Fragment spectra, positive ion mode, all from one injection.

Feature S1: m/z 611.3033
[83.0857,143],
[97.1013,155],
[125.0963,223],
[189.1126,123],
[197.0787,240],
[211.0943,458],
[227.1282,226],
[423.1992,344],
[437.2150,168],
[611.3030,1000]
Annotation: Small ions: 97.1013 C7H13+, 83.0857 C6H11+. RT 3.5 min.

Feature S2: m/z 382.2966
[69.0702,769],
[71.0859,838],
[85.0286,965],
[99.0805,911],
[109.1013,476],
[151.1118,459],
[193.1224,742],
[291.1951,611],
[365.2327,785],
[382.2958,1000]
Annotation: Best ion formula, uncertain: C22H40NO4+. Confidence 0.77. RT 3.6 min.
Fragment ions: 69.0702: C5H9+; 71.0859: C5H11+; 85.0286: C4H5O2+; 99.0805: C6H11O+; 109.1013: C8H13+; 151.1118: C10H15O+; 193.1224: C12H17O2+; 382.2958: C22H40NO4+ precursor

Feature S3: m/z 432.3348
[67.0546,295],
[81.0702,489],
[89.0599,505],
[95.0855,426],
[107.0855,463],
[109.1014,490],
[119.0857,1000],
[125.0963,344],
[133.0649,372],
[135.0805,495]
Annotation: Formula candidates: C23H46NO6+ (score 0.29, explains 100%). Small ions: 119.0857 C9H11+, 109.1014 C8H13+, 107.0855 C8H11+, 95.0855 C7H11+, 89.0599 C4H9O2+, 81.0702 C6H9+, 67.0546 C5H7+. Commonly read as 89.0599 (polyethylene glycol unit), though other structures fit. RT 3.6 min.

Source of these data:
Organism or sample type: Homo sapiens
Acquired on: Q Exactive
Run details: time: day 1; extract: ethanol-water (9:1); material: feces; method: C18 reverse phase, positive ESI, Q Exactive
